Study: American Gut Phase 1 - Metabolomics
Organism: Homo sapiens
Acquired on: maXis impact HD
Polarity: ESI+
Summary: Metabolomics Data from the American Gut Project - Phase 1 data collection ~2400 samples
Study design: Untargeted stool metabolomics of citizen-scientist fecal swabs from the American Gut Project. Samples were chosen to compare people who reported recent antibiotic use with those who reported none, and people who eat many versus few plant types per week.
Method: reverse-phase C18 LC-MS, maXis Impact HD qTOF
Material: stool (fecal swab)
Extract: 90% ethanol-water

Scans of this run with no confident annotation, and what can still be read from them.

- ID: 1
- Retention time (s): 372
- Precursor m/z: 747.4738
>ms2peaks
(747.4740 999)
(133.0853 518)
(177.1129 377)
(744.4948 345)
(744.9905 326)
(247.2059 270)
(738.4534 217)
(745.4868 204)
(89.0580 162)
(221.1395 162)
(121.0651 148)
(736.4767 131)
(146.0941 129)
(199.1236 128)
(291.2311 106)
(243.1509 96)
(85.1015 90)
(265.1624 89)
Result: Small ions: 121.0651 C8H9O+, 85.1015 C6H13+. Formula: undetermined. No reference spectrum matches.

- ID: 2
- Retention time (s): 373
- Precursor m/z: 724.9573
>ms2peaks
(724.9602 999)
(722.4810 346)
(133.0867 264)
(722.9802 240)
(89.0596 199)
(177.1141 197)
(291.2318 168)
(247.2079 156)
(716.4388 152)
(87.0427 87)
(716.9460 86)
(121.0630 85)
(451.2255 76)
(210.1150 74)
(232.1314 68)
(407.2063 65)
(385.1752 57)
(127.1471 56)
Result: Small ions: 127.1471 C9H19+, 89.0596 C4H9O2+. Formula: undetermined. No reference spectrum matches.

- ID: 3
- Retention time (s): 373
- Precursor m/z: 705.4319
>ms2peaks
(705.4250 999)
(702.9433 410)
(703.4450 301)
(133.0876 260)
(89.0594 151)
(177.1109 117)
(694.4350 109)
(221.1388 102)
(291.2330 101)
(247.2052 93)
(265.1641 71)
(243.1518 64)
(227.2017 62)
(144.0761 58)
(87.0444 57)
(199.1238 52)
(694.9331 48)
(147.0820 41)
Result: Small ions: 144.0761 C5H10N3O2+, 89.0594 C4H9O2+, 87.0444 C4H7O2+. Formula: undetermined. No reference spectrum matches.

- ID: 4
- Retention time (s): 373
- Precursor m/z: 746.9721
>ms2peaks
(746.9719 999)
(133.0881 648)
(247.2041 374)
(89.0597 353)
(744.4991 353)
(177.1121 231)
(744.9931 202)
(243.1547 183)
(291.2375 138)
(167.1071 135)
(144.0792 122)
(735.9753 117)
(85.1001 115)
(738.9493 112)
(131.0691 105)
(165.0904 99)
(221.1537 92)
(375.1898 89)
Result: Small ions: 167.1071 C10H15O2+, 89.0597 C4H9O2+, 85.1001 C6H13+. Formula: undetermined. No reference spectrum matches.

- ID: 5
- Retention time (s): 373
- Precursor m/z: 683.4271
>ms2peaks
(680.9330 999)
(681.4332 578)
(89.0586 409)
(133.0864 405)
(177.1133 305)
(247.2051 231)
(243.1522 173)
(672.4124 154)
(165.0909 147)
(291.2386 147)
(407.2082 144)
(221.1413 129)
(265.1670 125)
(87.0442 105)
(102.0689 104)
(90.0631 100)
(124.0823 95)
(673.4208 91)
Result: Small ions: 133.0864 C6H13O3+, 89.0586 C4H9O2+, 87.0442 C4H7O2+. Formula: undetermined. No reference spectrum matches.

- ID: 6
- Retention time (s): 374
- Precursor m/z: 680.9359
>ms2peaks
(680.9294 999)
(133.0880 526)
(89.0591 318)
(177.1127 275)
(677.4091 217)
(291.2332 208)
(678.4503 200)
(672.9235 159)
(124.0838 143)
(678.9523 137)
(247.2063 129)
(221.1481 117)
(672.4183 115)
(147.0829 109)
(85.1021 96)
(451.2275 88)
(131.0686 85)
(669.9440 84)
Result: Small ions: 89.0591 C4H9O2+. Formula: undetermined. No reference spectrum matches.

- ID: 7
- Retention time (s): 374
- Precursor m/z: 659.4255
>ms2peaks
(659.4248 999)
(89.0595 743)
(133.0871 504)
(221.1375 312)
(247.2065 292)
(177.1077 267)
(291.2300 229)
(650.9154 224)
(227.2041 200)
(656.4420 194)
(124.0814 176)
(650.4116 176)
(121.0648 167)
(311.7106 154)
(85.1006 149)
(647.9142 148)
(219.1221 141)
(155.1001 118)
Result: Small ions: 121.0648 C8H9O+, 89.0595 C4H9O2+, 85.1006 C6H13+. Formula: undetermined. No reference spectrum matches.

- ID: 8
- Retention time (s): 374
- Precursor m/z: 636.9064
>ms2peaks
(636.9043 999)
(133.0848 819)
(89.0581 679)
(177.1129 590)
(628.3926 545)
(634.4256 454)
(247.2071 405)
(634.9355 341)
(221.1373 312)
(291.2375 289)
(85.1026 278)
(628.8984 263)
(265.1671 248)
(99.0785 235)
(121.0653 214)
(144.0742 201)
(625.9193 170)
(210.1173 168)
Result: Small ions: 121.0653 C8H9O+. Formula: undetermined. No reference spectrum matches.

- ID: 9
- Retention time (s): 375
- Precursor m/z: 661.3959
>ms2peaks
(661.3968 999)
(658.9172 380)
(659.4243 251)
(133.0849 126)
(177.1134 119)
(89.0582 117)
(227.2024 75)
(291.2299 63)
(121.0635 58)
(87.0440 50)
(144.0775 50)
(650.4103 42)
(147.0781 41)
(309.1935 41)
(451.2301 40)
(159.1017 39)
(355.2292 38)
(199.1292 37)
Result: Small ions: 159.1017 C8H15O3+, 87.0440 C4H7O2+. Formula: undetermined. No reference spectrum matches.

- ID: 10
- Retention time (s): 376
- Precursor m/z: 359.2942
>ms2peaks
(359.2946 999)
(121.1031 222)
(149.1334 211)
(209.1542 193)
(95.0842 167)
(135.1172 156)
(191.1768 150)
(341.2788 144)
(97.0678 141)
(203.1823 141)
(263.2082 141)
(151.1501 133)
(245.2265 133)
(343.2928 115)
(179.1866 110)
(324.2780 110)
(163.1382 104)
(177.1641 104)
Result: The ion is C24H39O2+.

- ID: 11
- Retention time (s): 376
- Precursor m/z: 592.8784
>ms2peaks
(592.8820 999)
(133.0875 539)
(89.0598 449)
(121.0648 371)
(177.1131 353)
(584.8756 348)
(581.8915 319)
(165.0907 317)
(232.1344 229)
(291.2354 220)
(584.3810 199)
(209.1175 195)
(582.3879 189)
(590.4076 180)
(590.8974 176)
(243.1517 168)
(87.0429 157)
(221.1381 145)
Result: Small ions: 121.0648 C8H9O+, 89.0598 C4H9O2+, 87.0429 C4H7O2+. Formula: undetermined. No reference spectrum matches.

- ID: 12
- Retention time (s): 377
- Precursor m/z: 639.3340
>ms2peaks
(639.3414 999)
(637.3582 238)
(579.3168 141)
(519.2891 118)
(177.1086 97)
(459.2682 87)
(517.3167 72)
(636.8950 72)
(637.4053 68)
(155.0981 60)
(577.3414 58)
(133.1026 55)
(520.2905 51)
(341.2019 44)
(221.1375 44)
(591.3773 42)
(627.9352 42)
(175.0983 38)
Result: Mass differences fit C6H12O6 to 459.2682. Formula: undetermined. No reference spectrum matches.

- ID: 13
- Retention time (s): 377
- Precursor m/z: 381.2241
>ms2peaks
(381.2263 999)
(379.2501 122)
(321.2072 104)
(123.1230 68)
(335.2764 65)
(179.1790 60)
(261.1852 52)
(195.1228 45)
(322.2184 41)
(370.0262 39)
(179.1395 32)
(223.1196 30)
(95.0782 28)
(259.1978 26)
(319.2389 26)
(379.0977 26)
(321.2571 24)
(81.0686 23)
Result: Ion formula probably C19H34NaO6+. A better scan would help confirm this.

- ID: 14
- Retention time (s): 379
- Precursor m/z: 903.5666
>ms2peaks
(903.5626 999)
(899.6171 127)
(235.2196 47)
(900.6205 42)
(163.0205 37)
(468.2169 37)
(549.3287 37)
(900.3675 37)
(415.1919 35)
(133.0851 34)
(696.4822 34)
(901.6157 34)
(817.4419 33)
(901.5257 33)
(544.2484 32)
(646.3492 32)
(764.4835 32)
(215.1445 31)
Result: Ion formula probably C45H84NaO16+. Another ion of the same compound would help confirm this.

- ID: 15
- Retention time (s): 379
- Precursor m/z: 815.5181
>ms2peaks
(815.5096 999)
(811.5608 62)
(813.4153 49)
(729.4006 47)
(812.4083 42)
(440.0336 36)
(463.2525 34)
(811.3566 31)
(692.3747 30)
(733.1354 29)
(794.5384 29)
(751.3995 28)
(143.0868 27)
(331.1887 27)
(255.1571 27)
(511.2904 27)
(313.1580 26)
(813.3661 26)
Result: Ion formula probably C41H76NaO14+. Another ion of the same compound would help confirm this.

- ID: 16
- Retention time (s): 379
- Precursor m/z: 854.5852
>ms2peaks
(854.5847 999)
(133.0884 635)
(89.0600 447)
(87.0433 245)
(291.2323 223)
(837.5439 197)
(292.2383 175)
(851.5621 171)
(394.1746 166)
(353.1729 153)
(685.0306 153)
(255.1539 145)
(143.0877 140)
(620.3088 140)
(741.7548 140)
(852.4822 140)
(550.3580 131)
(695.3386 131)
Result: Ion formula probably C43H84NO15+. A better scan would help confirm this.

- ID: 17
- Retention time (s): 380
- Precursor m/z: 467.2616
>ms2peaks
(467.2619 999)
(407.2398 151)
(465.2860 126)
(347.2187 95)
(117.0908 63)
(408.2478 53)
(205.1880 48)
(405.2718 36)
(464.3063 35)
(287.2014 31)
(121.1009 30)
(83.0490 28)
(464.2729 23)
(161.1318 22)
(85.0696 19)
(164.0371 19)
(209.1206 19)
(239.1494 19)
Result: Ion formula probably C23H40NaO8+.
Peak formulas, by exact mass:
  467.2619: precursor
  407.2398: C21H36NaO6+
  347.2187: C19H32NaO4+
  239.1494: C10H23O6+
  161.1318: C12H17+
  121.1009: C9H13+
  117.0908: C6H13O2+
  83.0490: C5H7O+

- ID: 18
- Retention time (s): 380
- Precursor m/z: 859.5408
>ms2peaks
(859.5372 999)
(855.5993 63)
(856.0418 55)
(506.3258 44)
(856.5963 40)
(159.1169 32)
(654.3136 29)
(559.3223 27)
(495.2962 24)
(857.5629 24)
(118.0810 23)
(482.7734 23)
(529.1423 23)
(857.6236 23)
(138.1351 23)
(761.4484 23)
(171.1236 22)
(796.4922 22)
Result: Ion formula probably C43H80NaO15+. A better scan would help confirm this.

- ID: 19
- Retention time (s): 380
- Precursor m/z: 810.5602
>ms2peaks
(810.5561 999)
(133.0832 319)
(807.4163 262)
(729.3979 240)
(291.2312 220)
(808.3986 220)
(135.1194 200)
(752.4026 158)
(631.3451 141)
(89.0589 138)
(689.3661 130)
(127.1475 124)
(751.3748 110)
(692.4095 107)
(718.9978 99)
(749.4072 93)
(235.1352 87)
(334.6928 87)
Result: Ion formula probably C41H80NO14+. A better scan would help confirm this.

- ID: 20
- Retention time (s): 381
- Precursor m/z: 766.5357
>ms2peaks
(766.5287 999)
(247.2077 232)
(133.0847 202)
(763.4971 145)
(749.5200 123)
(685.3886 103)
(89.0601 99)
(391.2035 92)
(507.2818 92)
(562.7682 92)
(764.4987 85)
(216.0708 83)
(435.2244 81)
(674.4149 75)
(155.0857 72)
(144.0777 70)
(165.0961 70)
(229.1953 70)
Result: Ion formula probably C39H76NO13+. A better scan would help confirm this.

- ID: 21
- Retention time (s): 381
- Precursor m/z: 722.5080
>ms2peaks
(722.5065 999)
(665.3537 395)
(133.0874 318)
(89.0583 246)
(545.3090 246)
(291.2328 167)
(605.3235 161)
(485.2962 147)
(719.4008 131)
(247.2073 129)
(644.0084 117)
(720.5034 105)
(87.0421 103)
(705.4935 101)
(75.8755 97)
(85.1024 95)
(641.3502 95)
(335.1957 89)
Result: The ion is C37H72NO12+. A better scan would help confirm this.

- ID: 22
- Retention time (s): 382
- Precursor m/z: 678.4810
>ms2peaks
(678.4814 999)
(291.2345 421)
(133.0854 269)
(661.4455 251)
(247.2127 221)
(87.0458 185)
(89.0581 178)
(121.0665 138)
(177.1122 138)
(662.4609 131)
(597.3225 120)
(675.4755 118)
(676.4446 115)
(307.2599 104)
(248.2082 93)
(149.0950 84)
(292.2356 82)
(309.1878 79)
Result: The ion is C35H68NO11+. A better scan would help confirm this.

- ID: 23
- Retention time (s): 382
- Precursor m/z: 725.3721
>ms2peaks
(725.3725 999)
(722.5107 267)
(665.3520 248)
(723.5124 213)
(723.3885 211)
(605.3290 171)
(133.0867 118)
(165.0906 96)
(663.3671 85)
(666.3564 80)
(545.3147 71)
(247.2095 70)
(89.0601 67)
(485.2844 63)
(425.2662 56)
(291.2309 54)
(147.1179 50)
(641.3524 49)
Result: Ion formula probably C35H58NaO14+. A better scan would help confirm this.

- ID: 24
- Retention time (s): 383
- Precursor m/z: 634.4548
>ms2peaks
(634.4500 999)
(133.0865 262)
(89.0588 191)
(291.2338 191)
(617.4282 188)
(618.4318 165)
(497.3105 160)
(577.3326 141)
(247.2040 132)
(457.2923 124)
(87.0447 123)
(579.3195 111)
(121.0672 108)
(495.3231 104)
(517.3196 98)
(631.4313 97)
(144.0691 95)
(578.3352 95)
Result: Ion formula probably C33H64NO10+.

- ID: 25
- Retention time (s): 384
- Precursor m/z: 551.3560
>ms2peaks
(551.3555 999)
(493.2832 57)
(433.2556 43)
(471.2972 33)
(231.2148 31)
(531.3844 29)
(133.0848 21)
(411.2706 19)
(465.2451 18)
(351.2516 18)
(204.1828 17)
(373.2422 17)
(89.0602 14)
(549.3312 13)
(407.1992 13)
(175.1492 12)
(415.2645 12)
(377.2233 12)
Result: Ion formula probably C31H51O8+. A better scan would help confirm this.
